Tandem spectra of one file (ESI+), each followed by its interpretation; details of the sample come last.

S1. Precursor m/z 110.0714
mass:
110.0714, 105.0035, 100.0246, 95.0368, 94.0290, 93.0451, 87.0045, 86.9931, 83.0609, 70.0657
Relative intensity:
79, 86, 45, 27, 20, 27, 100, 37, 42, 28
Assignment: Ion formula probably C5H8N3+. Elutes at 0.3 min.

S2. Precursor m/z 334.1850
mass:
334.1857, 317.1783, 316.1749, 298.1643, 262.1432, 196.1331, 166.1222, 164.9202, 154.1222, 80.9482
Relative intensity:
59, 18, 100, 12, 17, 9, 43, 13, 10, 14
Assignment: Losses from the precursor: H2O to 316.1749, 2 H2O to 298.1643. Formula candidates: C15H28NO7+ 0.93. Top candidate: [M+H]+ of C15H27NO7. Assuming C15H28NO7+: fragment formulas: 316.1749 C15H26NO6+, 298.1643 C15H24NO5+, 262.1432 C15H20NO3+, 196.1331 C11H18NO2+, 166.1222 C10H16NO+, 154.1222 C9H16NO+. Elutes at 1.1 min.

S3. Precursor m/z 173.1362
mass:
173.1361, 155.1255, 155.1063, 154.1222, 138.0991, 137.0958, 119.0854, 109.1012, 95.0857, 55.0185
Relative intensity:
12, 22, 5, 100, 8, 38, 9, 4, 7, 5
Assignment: [M+H]+ of C9H17NO2, probably gabapentin, NCC1(CC(=O)O)CCCCC1. Likely class: Carboxylic acids and derivatives. What was isolated is the M+1 isotope of that ion. Elutes at 1.1 min.

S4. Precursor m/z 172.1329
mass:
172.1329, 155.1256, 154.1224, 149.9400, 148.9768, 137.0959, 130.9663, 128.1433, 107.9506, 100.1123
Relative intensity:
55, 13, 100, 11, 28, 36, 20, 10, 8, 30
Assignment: [M+H]+ of C9H17NO2, probably gabapentin, NCC1(CC(=O)O)CCCCC1. Elutes at 1.3 min.
Assigned peaks: 100.1123 C6H14N+ (C3H4O2 lost) | 128.1433 C8H18N+ (CO2 lost) | 137.0959 C9H13O+ (H2O + NH3 lost) | 154.1224 C9H16NO+ (H2O lost) | 172.1329 precursor
Possible structures for C9H17NO2 [M+H]+ (probability): gabapentin, NCC1(CC(=O)O)CCCCC1, p=0.89 | none of these, p=0.11

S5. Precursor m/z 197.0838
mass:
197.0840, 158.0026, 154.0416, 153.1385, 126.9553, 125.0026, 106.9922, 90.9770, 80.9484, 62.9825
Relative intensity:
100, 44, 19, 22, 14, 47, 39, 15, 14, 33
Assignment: Ion formula probably C10H14ClN2+. This scan alone may not settle the call. Some main peaks are unassigned, so the spectrum may be mixed. Elutes at 2.7 min.

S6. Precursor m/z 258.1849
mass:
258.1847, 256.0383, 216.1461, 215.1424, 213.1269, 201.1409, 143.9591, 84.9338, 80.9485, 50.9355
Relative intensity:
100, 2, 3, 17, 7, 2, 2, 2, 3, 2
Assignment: Ion formula probably C17H24NO+. Elutes at 3.3 min.
Assigned peaks: 213.1269 C15H17O+ (C2H7N lost) | 215.1424 C15H19O+ (C2H5N lost) | 258.1847 precursor

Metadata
Species: Homo sapiens
Mass spectrometer: Q Exactive
Run details: material: blood plasma
Project: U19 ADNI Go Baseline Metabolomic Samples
Tags: plasma
MassIVE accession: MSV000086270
